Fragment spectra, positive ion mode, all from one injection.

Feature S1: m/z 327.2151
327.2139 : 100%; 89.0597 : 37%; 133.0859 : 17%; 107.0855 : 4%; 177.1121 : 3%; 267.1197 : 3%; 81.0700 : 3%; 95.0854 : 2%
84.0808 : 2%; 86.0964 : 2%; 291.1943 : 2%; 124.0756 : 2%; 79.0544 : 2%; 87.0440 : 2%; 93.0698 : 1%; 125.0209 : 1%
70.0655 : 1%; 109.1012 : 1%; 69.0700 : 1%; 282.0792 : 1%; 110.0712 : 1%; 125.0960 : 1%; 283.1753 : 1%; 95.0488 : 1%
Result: Ion formula probably C18H31O5+. This scan alone may not settle the call. Estimated probability 0.74. Retention 3.8 min.
Fragment ions: 79.0544: C6H7+; 81.0700: C6H9+; 87.0440: C4H7O2+; 93.0698: C7H9+; 95.0854: C7H11+; 107.0855: C8H11+; 291.1943: C18H27O3+; 327.2139: C18H31O5+ (precursor)

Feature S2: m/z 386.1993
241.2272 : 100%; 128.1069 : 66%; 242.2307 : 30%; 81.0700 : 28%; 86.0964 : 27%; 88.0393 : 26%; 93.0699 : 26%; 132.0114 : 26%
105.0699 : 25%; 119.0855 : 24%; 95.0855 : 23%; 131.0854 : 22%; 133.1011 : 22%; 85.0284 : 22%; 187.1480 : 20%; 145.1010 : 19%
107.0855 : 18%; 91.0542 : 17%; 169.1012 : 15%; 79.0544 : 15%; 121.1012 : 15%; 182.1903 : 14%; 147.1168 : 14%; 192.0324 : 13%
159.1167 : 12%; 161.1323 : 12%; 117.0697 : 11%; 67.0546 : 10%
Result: Ion formula probably C19H32NO5S+. This scan alone may not settle the call. Estimated probability 0.74. Retention 3.9 min.
Fragment ions: 67.0546: C5H7+; 79.0544: C6H7+; 81.0700: C6H9+; 85.0284: C4H5O2+; 86.0964: C5H12N+; 88.0393: C3H6NO2+; 91.0542: C7H7+; 93.0699: C7H9+; 95.0855: C7H11+; 105.0699: C8H9+; 107.0855: C8H11+; 117.0697: C9H9+; 119.0855: C9H11+; 121.1012: C9H13+; 128.1069: C7H14NO+; 131.0854: C10H11+; 132.0114: C4H6NO2S+; 145.1010: C11H13+; 147.1168: C11H15+; 159.1167: C12H15+; 161.1323: C12H17+; 169.1012: C13H13+; 182.1903: C12H24N+; 187.1480: C14H19+; 192.0324: C6H10NO4S+

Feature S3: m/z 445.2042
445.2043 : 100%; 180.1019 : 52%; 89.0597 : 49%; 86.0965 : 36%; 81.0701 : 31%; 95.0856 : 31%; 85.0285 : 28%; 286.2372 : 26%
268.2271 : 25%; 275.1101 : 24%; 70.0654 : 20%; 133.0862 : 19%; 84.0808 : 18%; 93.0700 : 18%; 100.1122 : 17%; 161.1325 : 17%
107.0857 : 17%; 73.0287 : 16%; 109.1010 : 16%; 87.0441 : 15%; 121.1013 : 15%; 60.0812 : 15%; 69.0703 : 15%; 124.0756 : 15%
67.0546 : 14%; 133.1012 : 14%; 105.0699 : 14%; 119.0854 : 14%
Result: Small ions: 161.1325 C12H17+, 121.1013 C9H13+, 119.0854 C9H11+, 109.1010 C8H13+, 107.0857 C8H11+, 105.0699 C8H9+, 100.1122 C6H14N+, 95.0856 C7H11+, 93.0700 C7H9+, 89.0597 C4H9O2+, 87.0441 C4H7O2+, 86.0965 C5H12N+, 85.0285 C4H5O2+, 84.0808 C5H10N+, 81.0701 C6H9+, 73.0287 C3H5O2+, 70.0654 C4H8N+, 69.0703 C5H9+, 67.0546 C5H7+, 60.0812 C3H10N+. Retention 3.9 min.

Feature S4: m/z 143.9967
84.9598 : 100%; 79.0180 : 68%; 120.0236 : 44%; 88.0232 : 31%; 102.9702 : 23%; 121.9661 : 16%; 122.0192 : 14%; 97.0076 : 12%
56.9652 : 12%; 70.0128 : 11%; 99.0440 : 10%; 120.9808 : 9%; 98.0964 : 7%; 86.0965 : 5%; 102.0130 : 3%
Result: Likely inorganic or metal-containing ion. This scan alone may not settle the call. Estimated probability 0.78. Retention 3.9 min.

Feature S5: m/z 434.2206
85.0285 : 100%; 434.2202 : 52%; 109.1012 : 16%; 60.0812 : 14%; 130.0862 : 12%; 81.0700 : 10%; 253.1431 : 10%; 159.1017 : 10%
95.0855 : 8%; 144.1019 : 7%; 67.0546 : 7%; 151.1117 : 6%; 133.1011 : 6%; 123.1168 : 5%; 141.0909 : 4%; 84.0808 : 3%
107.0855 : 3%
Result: Small ions: 159.1017 C8H15O3+, 109.1012 C8H13+, 95.0855 C7H11+, 85.0285 C4H5O2+, 81.0700 C6H9+, 67.0546 C5H7+, 60.0812 C3H10N+. Tentative formulas, best first: C20H36NO7S+, score 0.38. Retention 3.9 min.

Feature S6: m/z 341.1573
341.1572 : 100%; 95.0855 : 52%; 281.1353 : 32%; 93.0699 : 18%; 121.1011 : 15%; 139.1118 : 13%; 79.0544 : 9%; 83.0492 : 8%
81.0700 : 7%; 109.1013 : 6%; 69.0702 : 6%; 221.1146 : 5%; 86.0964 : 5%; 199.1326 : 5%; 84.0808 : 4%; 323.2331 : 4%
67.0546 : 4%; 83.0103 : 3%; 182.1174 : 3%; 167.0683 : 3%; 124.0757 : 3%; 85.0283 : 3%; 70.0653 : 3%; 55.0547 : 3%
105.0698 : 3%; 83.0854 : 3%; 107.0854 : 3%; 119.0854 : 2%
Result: Losses from the precursor: C2H4O2 to 281.1353. Small ions: 139.1118 C9H15O+, 124.0757 C7H10NO+, 121.1011 C9H13+, 109.1013 C8H13+, 105.0698 C8H9+, 95.0855 C7H11+, 93.0699 C7H9+, 86.0964 C5H12N+, 85.0283 C4H5O2+, 84.0808 C5H10N+, 83.0854 C6H11+, 83.0492 C5H7O+, 81.0700 C6H9+, 79.0544 C6H7+, 70.0653 C4H8N+, 69.0702 C5H9+, 67.0546 C5H7+, 55.0547 C4H7+. Retention 4.0 min.

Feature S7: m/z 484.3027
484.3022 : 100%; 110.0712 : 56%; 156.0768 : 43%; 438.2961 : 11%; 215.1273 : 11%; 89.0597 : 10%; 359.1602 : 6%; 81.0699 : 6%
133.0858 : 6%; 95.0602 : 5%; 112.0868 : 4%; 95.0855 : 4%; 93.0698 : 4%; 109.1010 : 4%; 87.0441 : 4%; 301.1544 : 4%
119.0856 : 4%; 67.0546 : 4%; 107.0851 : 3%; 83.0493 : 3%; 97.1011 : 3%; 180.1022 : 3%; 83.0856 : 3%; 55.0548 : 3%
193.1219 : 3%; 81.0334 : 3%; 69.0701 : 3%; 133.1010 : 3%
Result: Likely formula C24H41N3O7 ([M+H]+, ion C24H42N3O7+). Likely class: Carboxylic acids and derivatives. This scan alone may not settle the call. Estimated probability 0.77. Retention 4.0 min.
Fragment ions: 55.0548: C4H7+; 67.0546: C5H7+; 69.0701: C5H9+; 81.0334: C5H5O+; 81.0699: C6H9+; 83.0493: C5H7O+; 83.0856: C6H11+; 87.0441: C4H7O2+; 93.0698: C7H9+; 95.0602: C5H7N2+; 95.0855: C7H11+; 97.1011: C7H13+; 107.0851: C8H11+; 109.1010: C8H13+; 110.0712: C5H8N3+; 112.0868: C5H10N3+; 119.0856: C9H11+; 156.0768: C6H10N3O2+; 180.1022: C10H14NO2+; 193.1219: C12H17O2+; 215.1273: C11H19O4+; 438.2961: C23H40N3O5+; 484.3022: C24H42N3O7+ (precursor)

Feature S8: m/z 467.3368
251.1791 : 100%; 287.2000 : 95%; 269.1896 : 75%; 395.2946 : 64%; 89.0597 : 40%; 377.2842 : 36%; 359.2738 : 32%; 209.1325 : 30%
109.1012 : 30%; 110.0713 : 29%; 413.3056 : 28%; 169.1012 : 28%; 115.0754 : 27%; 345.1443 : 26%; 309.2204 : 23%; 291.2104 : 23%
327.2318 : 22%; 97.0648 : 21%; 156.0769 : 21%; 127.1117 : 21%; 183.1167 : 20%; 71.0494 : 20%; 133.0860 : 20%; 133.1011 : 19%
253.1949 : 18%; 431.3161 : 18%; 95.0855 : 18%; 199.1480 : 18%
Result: Likely formula C27H46O6 ([M+H]+, ion C27H47O6+). Likely class: Steroids and steroid derivatives. Estimated probability 0.81. Retention 4.0 min.
Fragment ions: 71.0494: C4H7O+; 95.0855: C7H11+; 97.0648: C6H9O+; 109.1012: C8H13+; 115.0754: C6H11O2+; 127.1117: C8H15O+; 169.1012: C13H13+; 183.1167: C14H15+; 199.1480: C15H19+; 209.1325: C16H17+; 251.1791: C19H23+; 253.1949: C19H25+; 377.2842: C27H37O+; 395.2946: C27H39O2+; 413.3056: C27H41O3+; 431.3161: C27H43O4+

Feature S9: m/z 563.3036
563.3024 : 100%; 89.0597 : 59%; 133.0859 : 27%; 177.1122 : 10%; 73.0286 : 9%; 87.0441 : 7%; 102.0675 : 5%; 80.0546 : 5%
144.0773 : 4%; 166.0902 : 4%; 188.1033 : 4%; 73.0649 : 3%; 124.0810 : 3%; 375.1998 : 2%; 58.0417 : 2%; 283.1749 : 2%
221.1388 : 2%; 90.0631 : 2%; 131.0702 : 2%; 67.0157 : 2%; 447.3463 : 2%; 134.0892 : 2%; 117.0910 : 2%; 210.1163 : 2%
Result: Likely formula C25H48O12 ([M+Na]+, ion C25H48NaO12+). Another ion of the same compound would help confirm this. Estimated probability 0.83. Retention 4.0 min.
Fragment ions: 73.0286: C3H5O2+; 73.0649: C4H9O+; 87.0441: C4H7O2+; 89.0597: C4H9O2+; 177.1122: C8H17O4+; 563.3024: C25H48NaO12+ (precursor)

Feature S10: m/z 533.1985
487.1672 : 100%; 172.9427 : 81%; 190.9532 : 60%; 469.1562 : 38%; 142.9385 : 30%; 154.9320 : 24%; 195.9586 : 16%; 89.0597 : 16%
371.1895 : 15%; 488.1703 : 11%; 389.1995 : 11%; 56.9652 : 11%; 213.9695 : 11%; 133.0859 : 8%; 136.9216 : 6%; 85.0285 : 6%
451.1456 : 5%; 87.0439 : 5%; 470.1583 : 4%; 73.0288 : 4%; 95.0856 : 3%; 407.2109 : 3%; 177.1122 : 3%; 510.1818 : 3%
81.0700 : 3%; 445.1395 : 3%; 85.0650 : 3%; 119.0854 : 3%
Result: Small ions: 89.0597 C4H9O2+, 85.0285 C4H5O2+. Retention 4.1 min.

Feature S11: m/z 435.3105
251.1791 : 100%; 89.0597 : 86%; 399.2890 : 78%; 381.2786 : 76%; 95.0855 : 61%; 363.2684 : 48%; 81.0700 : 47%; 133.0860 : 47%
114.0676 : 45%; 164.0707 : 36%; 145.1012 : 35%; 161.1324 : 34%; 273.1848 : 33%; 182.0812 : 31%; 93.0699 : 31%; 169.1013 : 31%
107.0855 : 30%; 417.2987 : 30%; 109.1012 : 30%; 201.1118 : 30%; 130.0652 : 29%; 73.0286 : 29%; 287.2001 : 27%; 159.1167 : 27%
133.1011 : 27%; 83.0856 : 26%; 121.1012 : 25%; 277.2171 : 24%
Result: Ion formula C26H43O5+; adduct and structure open. Estimated probability 0.99. Retention 4.1 min.
Fragment ions: 73.0286: C3H5O2+; 81.0700: C6H9+; 83.0856: C6H11+; 93.0699: C7H9+; 95.0855: C7H11+; 107.0855: C8H11+; 109.1012: C8H13+; 121.1012: C9H13+; 145.1012: C11H13+; 159.1167: C12H15+; 161.1324: C12H17+; 169.1013: C13H13+; 201.1118: C10H17O4+; 273.1848: C18H25O2+; 277.2171: C18H29O2+; 287.2001: C19H27O2+; 363.2684: C26H35O+; 381.2786: C26H37O2+; 399.2890: C26H39O3+; 417.2987: C26H41O4+

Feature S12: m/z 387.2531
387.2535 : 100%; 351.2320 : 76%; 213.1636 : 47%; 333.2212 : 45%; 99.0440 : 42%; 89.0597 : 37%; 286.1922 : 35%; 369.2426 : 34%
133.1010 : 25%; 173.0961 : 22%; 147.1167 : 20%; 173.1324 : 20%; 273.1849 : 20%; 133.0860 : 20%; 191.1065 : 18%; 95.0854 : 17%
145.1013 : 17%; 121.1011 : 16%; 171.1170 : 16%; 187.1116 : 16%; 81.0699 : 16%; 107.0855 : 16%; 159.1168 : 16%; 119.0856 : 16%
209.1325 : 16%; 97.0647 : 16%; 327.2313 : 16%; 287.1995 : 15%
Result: Losses from the precursor: H2O to 369.2426, 2 H2O to 351.2320, 3 H2O to 333.2212, C2H4O2 to 327.2313. Small ions: 173.1324 C13H17+, 171.1170 C13H15+, 159.1168 C12H15+, 147.1167 C11H15+, 145.1013 C11H13+, 121.1011 C9H13+, 119.0856 C9H11+, 107.0855 C8H11+, 95.0854 C7H11+, 89.0597 C4H9O2+, 81.0699 C6H9+. Retention 4.1 min.

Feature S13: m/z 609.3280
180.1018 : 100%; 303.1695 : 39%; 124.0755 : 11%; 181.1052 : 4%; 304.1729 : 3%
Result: Ion formula probably C33H45N4O7+. Likely class: Tetrapyrroles and derivatives. Estimated probability 0.87. Retention 4.1 min.
Fragment ions: 124.0755: C7H10NO+; 180.1018: C10H14NO2+; 303.1695: C17H23N2O3+

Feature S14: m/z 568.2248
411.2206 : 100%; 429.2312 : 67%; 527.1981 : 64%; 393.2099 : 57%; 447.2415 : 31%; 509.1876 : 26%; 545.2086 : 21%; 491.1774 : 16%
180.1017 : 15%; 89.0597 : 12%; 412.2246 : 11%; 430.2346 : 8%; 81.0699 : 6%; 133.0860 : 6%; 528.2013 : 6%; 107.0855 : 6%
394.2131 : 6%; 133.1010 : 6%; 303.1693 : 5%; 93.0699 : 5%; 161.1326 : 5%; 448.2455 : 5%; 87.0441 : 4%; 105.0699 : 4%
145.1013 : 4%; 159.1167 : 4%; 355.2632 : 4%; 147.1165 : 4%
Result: Small ions: 107.0855 C8H11+, 89.0597 C4H9O2+, 81.0699 C6H9+. Retention 4.1 min.

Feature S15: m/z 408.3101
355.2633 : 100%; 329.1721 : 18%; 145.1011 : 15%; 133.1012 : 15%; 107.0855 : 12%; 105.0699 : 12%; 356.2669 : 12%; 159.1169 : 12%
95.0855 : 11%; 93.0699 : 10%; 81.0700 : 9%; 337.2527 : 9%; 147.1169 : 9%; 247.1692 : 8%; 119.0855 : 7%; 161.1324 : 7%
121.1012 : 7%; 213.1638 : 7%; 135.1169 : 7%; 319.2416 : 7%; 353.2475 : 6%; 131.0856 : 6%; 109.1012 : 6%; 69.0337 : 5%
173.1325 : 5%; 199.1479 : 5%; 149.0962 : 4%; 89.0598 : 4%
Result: [M+NH4]+ of C24H38O4; a weak lead is 7alpha-hydroxy-3-oxo-5beta-cholan-24-oate, CC(CCC(=O)O)C1CCC2C3C(O)CC4CC(=O)CCC4(C)C3CCC12C or something close to it. Likely class: Steroids and steroid derivatives. Estimated probability 0.65. Retention 4.2 min.
Fragment ions: 69.0337: C4H5O+; 81.0700: C6H9+; 93.0699: C7H9+; 95.0855: C7H11+; 105.0699: C8H9+; 107.0855: C8H11+; 109.1012: C8H13+; 119.0855: C9H11+; 121.1012: C9H13+; 131.0856: C10H11+; 135.1169: C10H15+; 145.1011: C11H13+; 147.1169: C11H15+; 149.0962: C10H13O+; 159.1169: C12H15+; 161.1324: C12H17+; 173.1325: C13H17+; 199.1479: C15H19+; 213.1638: C16H21+; 247.1692: C16H23O2+; 319.2416: C24H31+; 337.2527: C24H33O+; 355.2633: C24H35O2+
Chance of each structure for C24H38O4 [M+NH4]+: Apocholic acid, CC(CCC(=O)O)C1CCC2=C3CCC4CC(O)CCC4(C)C3CC(O)C21C, p=0.30; 7alpha-hydroxy-3-oxo-5beta-cholan-24-oate, CC(CCC(=O)O)C1CCC2C3C(O)CC4CC(=O)CCC4(C)C3CCC12C, p=0.12; something else, p=0.58

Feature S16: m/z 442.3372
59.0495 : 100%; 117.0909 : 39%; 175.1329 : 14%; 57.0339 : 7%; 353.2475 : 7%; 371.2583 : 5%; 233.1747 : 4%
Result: Likely PPG (7), CC(O)COC(C)COC(C)COC(C)COC(C)COC(C)COC(C)CO (C21H44O8, [M+NH4]+). Likely class: Organooxygen compounds. Estimated probability 0.86. Retention 4.2 min.
Fragment ions: 57.0339: C3H5O+; 59.0495: C3H7O+; 117.0909: C6H13O2+; 175.1329: C9H19O3+
Chance of each structure for C21H44O8 [M+NH4]+: PPG (7), CC(O)COC(C)COC(C)COC(C)COC(C)COC(C)COC(C)CO, p=0.86; CC(O)COCC(C)OCC(C)OCC(C)OCC(C)OCC(C)OCC(C)O, p=0.03; something else, p=0.11

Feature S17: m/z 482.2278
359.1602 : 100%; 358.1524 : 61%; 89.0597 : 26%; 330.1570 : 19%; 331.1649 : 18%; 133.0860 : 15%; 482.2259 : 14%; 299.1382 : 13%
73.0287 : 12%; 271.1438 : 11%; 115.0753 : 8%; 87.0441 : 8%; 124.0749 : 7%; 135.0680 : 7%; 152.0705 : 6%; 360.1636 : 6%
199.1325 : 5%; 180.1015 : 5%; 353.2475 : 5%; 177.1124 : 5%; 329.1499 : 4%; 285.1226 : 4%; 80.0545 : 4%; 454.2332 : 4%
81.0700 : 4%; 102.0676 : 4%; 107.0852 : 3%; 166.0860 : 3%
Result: Likely formula C26H31N3O6 ([M+H]+, ion C26H32N3O6+). Likely class: Tetrapyrroles and derivatives. Estimated probability 0.75. Retention 4.2 min.
Fragment ions: 73.0287: C3H5O2+; 87.0441: C4H7O2+; 115.0753: C6H11O2+; 124.0749: C7H10NO+; 152.0705: C8H10NO2+; 180.1015: C10H14NO2+; 199.1325: C11H19O3+; 271.1438: C16H19N2O2+; 299.1382: C17H19N2O3+; 330.1570: C18H22N2O4+•; 331.1649: C18H23N2O4+; 358.1524: C19H22N2O5+•; 359.1602: C19H23N2O5+; 482.2259: C26H32N3O6+ (precursor)

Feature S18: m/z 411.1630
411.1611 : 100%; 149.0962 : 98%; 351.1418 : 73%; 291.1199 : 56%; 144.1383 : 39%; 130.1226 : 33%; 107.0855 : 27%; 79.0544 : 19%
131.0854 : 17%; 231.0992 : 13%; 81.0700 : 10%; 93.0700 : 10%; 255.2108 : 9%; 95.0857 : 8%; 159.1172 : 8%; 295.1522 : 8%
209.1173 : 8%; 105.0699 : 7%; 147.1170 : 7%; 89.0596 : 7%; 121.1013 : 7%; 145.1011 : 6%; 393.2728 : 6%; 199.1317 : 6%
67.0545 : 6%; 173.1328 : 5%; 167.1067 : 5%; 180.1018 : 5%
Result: Likely formula C18H28O9 ([M+Na]+, ion C18H28NaO9+). Estimated probability 0.90. Retention 4.2 min.
Fragment ions: 67.0545: C5H7+; 79.0544: C6H7+; 81.0700: C6H9+; 89.0596: C4H9O2+; 93.0700: C7H9+; 95.0857: C7H11+; 105.0699: C8H9+; 107.0855: C8H11+; 121.1013: C9H13+; 131.0854: C10H11+; 145.1011: C11H13+; 147.1170: C11H15+; 149.0962: C10H13O+; 159.1172: C12H15+; 167.1067: C10H15O2+; 173.1328: C13H17+; 199.1317: C11H19O3+; 209.1173: C12H17O3+; 231.0992: C12H16NaO3+; 291.1199: C14H20NaO5+; 351.1418: C16H24NaO7+; 411.1611: C18H28NaO9+ (precursor)

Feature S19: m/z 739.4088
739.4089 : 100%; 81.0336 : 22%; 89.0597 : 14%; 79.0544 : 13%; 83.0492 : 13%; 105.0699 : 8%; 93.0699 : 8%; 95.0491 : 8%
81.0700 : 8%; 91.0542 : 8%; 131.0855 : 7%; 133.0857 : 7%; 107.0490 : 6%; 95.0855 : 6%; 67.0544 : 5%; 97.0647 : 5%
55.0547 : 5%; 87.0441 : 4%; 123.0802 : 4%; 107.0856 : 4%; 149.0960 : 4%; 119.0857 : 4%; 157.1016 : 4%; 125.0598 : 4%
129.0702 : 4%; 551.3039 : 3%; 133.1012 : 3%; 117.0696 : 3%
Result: Likely formula C33H64O16 ([M+Na]+, ion C33H64NaO16+). Another ion of the same compound would help confirm this. Estimated probability 0.89. Retention 4.2 min.
Fragment ions: 55.0547: C4H7+; 67.0544: C5H7+; 79.0544: C6H7+; 81.0336: C5H5O+; 81.0700: C6H9+; 83.0492: C5H7O+; 87.0441: C4H7O2+; 89.0597: C4H9O2+; 91.0542: C7H7+; 93.0699: C7H9+; 95.0491: C6H7O+; 95.0855: C7H11+; 97.0647: C6H9O+; 105.0699: C8H9+; 107.0490: C7H7O+; 107.0856: C8H11+; 117.0696: C9H9+; 119.0857: C9H11+; 123.0802: C8H11O+; 125.0598: C7H9O2+; 129.0702: C10H9+; 131.0855: C10H11+; 149.0960: C10H13O+; 157.1016: C12H13+; 739.4089: C33H64NaO16+ (precursor)

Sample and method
Organism or sample type: Homo sapiens
Acquired on: Q Exactive
Study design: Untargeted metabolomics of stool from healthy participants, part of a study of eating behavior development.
Material: stool
Clinical group: healthy
Extract: ethanol-water (9:1)
Method: C18 RP-UHPLC, Q Exactive, positive mode
Study: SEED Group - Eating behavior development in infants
Keywords: Metabolomics
